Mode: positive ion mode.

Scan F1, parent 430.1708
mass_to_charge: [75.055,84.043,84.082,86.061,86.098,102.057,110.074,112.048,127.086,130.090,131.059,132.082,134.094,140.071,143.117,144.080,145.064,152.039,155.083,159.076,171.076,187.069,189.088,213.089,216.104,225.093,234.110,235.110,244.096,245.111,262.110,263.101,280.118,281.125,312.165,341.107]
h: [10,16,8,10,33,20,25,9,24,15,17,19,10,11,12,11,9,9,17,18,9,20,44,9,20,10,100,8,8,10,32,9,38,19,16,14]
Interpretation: Ion formula C19H28NO10+; adduct and structure open. This scan alone may not settle the call. Elutes at 83 s.

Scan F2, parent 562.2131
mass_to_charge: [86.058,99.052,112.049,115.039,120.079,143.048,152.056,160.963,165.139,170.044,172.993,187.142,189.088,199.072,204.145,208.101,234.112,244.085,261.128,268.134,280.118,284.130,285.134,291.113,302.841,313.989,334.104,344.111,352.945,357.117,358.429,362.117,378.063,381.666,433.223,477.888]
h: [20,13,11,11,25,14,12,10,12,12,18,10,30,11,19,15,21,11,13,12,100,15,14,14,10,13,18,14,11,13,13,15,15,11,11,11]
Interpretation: Ion formula probably C24H36NO14+. This scan alone may not settle the call. Elutes at 83 s.

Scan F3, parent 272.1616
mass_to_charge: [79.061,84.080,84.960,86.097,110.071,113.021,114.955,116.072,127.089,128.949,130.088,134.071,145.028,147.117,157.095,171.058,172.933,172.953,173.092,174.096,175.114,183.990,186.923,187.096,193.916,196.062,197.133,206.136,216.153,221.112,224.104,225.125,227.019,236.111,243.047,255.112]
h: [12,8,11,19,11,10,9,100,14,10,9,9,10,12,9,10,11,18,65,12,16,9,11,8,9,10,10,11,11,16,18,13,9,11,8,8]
annotation: [null,"C5H10N+ loss of C7H12N2O4",null,"C5H12N+ loss of C7H10N2O4","C5H8N3+ loss of C7H14O4",null,null,"C5H10NO2+ loss of C7H12N2O2",null,null,null,"C7H8N3+ loss of C5H14O4","C9H5O2+ loss of C3H17N3O2","C11H15+ loss of CH7N3O4",null,null,null,null,"C7H13N2O3+ loss of C5H9NO",null,null,null,null,"C9H15O4+ loss of C3H7N3",null,null,null,null,null,null,null,null,null,null,null,null]
Interpretation: Ion formula probably C12H22N3O4+. Elutes at 84 s.
Ranked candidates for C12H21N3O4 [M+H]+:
- Val-Gly-Pro, CC(C)C(N)C(=O)NCC(=O)N1CCCC1C(=O)O: 0.22
- other: 0.78

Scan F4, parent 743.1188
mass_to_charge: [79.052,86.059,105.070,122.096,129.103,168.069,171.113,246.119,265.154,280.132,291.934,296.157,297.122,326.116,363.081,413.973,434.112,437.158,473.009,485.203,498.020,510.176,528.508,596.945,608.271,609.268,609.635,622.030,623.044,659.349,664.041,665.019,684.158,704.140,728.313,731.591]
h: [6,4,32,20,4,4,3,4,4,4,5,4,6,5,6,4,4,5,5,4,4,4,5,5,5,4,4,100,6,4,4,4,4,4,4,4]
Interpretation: Low-mass fragments fit 122.096 C8H12N+, 105.070 C8H9+. Elutes at 87 s.

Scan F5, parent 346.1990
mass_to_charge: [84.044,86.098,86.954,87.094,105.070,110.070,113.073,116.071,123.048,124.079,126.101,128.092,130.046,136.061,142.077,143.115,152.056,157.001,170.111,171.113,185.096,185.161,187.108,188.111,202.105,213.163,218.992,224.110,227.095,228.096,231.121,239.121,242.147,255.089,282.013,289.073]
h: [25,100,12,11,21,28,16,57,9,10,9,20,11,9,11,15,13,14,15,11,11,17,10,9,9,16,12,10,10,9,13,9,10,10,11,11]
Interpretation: Ion formula probably C20H28NO4+. This scan alone may not settle the call. Some main peaks are unassigned, so the spectrum may be mixed. Elutes at 87 s.

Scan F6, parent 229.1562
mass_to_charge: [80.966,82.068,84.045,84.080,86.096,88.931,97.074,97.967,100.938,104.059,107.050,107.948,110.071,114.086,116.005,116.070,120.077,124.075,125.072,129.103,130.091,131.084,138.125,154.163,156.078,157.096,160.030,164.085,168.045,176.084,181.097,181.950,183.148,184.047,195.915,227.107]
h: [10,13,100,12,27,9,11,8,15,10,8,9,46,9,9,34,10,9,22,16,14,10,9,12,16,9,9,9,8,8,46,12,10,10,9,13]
annotation: [null,null,"C4H6NO+ loss of C7H15NO2",null,"C5H12N+ loss of C6H9NO3",null,null,null,null,null,null,null,null,null,null,"C5H10NO2+ loss of C6H11NO",null,"C7H10NO+ loss of C4H11NO2","C6H9N2O+ loss of C5H12O2",null,null,null,null,null,null,"C7H13N2O2+ loss of C4H8O",null,null,null,null,"C9H13N2O2+ loss of C2H8O",null,null,null,null,null]
Interpretation: Ion formula probably C11H21N2O3+. This scan alone may not settle the call. Elutes at 89 s.

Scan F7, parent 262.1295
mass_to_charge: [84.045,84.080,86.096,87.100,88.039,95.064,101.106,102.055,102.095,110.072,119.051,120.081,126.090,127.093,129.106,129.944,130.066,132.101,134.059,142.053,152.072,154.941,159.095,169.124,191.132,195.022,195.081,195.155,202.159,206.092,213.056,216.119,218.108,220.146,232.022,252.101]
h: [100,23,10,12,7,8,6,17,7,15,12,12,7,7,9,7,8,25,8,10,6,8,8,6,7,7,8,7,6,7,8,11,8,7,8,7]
annotation: ["C4H6NO+ loss of C7H14O5","C5H10N+ loss of C6H10O6","C5H12N+ loss of C6H8O6",null,"C3H6NO2+ loss of C8H14O4",null,null,"C4H8NO2+ loss of C7H12O4",null,null,null,"C8H10N+ loss of C3H10O6",null,null,null,null,null,"C6H14NO2+ loss of C5H6O4","C8H8NO+ loss of C3H12O5",null,null,null,null,null,null,null,null,null,null,null,null,null,null,null,null,null]
Interpretation: Ion formula probably C11H20NO6+. This scan alone may not settle the call. Elutes at 90 s.

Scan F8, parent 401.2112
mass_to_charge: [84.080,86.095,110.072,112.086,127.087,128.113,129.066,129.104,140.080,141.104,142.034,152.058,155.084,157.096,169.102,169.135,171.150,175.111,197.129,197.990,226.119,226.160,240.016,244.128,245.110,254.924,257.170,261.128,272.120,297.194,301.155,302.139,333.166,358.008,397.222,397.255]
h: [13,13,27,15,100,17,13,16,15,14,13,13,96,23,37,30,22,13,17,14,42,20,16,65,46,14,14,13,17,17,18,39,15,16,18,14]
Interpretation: Low-mass fragments fit 171.150 C9H19N2O+, 169.102 C13H13+, 127.087 C6H11N2O+, 86.095 C5H12N+, 84.080 C5H10N+. Elutes at 92 s.

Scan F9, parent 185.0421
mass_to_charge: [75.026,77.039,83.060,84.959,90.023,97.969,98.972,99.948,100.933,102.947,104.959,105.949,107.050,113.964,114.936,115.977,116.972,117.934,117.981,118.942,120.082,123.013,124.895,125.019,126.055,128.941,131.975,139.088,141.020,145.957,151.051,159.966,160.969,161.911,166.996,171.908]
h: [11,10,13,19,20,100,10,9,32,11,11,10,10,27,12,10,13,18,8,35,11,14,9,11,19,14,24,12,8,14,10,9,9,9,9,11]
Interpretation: No confident match or formula. Elutes at 95 s.

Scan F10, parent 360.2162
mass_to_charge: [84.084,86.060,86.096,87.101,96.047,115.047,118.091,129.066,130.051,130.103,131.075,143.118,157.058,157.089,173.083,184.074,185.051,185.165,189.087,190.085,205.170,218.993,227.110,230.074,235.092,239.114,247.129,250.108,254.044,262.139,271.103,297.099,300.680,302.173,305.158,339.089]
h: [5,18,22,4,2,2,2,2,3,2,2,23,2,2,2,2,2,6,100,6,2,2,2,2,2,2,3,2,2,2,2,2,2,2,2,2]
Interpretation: Ion formula probably C21H30NO4+. This scan alone may not settle the call. Some main peaks are unassigned, so the spectrum may be mixed. Elutes at 98 s.

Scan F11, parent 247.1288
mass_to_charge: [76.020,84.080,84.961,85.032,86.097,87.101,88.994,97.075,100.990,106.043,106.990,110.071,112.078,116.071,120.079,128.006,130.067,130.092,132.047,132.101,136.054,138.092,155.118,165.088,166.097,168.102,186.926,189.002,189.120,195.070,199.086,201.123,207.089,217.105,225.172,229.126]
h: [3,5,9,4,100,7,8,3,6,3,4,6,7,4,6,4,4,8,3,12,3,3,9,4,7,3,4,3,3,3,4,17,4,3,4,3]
annotation: [null,null,null,null,"C5H12N+ loss of C5H7NO5",null,null,null,null,null,null,null,null,null,null,null,null,null,null,"C6H14NO2+ loss of C4H5NO3",null,null,"C8H15N2O+ loss of C2H4O4",null,null,null,null,null,null,null,null,"C9H17N2O3+ loss of CH2O2",null,null,null,null]
Interpretation: Likely formula C10H18N2O5 ([M+H]+, ion C10H19N2O5+). Likely class: Carboxylic acids and derivatives. Elutes at 98 s.
Ranked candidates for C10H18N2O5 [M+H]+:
- Ile-Asp, CCC(C)C(N)C(=O)NC(CC(=O)O)C(=O)O: 0.04
- beta-Aspartylleucine, CC(C)CC(NC(=O)CC(N)C(=O)O)C(=O)O: 0.04
- Leu-Asp, CC(C)CC(N)C(=O)NC(CC(=O)O)C(=O)O: 0.03
- other: 0.89

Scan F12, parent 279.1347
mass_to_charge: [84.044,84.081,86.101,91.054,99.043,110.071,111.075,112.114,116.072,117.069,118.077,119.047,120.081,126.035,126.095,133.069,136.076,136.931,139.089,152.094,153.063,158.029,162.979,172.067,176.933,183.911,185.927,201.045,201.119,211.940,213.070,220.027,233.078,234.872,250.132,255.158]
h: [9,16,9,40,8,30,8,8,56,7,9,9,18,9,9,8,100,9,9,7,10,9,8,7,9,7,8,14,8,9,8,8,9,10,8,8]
annotation: ["C4H6NO+ loss of C10H13NO3","C5H10N+ loss of C9H9NO4",null,"C7H7+ loss of C7H12N2O4",null,null,null,null,null,"C9H9+ loss of C5H10N2O4",null,null,"C8H10N+ loss of C6H9NO4",null,null,null,"C8H10NO+ loss of C6H9NO3",null,null,null,null,null,null,null,null,null,null,null,null,null,null,null,null,null,null,null]
Interpretation: [M+H]+ of C14H18N2O4; a weak lead is tyrosyl-proline, NC(Cc1ccc(O)cc1)C(=O)N1CCCC1C(=O)O or something close to it. Likely class: Carboxylic acids and derivatives. Elutes at 104 s.
Ranked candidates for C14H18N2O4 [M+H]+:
- tyrosyl-proline, NC(Cc1ccc(O)cc1)C(=O)N1CCCC1C(=O)O: 0.21
- other: 0.79

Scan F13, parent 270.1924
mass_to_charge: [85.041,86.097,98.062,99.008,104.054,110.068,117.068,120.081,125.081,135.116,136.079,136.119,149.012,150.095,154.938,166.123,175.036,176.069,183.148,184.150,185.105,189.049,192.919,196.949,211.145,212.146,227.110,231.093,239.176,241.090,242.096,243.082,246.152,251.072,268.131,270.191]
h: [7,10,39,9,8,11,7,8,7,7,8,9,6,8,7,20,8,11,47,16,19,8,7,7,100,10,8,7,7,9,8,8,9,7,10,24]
annotation: [null,"C5H12N+ loss of C7H12N4O2",null,null,null,null,null,"C8H10N+ loss of C4H14N4O2",null,null,null,null,null,null,null,"C10H16NO+ loss of C2H8N4O",null,null,null,null,null,null,null,null,"C11H19N2O2+ loss of CH5N3",null,null,null,null,null,null,null,null,null,null,"C12H24N5O2+ precursor"]
Interpretation: Likely formula C12H23N5O2 ([M+H]+, ion C12H24N5O2+). Likely class: Carboxylic acids and derivatives. This scan alone may not settle the call. Elutes at 106 s.
Ranked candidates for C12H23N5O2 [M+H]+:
- cyclo(L-Leu-Arg), CC(C)CC1NC(=O)C(CCCNC(=N)N)NC1=O: 0.31
- CCC(C)C1NC(=O)C(CCCNC(=N)N)NC1=O (in silico): 0.06
- other: 0.63

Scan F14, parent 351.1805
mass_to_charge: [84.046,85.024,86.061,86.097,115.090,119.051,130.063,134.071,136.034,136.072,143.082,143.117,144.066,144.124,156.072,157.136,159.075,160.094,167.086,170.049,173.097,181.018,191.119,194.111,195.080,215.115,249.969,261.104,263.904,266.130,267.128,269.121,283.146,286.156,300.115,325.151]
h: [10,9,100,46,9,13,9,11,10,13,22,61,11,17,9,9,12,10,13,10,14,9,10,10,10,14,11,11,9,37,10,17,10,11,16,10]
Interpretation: Low-mass fragments fit 144.124 C5H14N5+, 144.066 C6H10NO3+, 134.071 C7H8N3+, 86.097 C5H12N+, 86.061 C4H8NO+. Often a marker: 86.097 (leucine or isoleucine immonium); isomers are possible. Elutes at 111 s.

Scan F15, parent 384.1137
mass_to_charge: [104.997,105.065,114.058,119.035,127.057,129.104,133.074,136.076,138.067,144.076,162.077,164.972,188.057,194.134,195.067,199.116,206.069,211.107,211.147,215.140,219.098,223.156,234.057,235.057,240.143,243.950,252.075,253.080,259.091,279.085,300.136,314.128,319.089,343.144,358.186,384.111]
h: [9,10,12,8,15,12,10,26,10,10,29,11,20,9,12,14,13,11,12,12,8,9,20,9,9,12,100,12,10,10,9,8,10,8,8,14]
annotation: [null,"C3H9N2O2+",null,null,null,null,null,"C8H10NO+","C6H8N3O+","C5H10N3O2+","C7H8N5+",null,"C8H6N5O+ loss of C6H12O7",null,"C11H7N4+ loss of C3H11NO8",null,"C10H10N2O3+•",null,null,null,"C8H15N2O5+ loss of C6H3N3O3",null,null,"C7H11N2O7+ loss of C7H7N3O",null,null,"C11H12N2O5+•",null,null,null,null,null,"C10H15N4O8+ loss of C4H3N",null,null,"C14H18N5O8+ precursor"]
Interpretation: Likely S-N6-succinyladenosine, O=C(O)CC(Nc1ncnc2c1ncn2C1OC(CO)C(O)C1O)C(=O)O or a close isomer (C14H17N5O8, [M+H]+). Elutes at 113 s.
Ranked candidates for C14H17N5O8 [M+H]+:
- S-N6-succinyladenosine, O=C(O)CC(Nc1ncnc2c1ncn2C1OC(CO)C(O)C1O)C(=O)O: 0.45
- other: 0.55

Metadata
Species: Lactobacillus vaginalis
Mass spectrometer: maXis
Preparation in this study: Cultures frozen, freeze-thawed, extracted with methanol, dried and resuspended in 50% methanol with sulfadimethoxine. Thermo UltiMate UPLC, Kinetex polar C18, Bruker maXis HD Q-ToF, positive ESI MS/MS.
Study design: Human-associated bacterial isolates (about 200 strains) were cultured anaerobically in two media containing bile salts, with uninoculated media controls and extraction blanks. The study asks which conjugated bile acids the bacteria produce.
Medium: fecal culture medium with bile salts
Time: 72 h anaerobic incubation
Extract: methanol
Strain: Lactobacillus vaginalis EX336960VC12
Method: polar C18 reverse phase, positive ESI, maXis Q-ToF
Material: bacterial culture
Dataset: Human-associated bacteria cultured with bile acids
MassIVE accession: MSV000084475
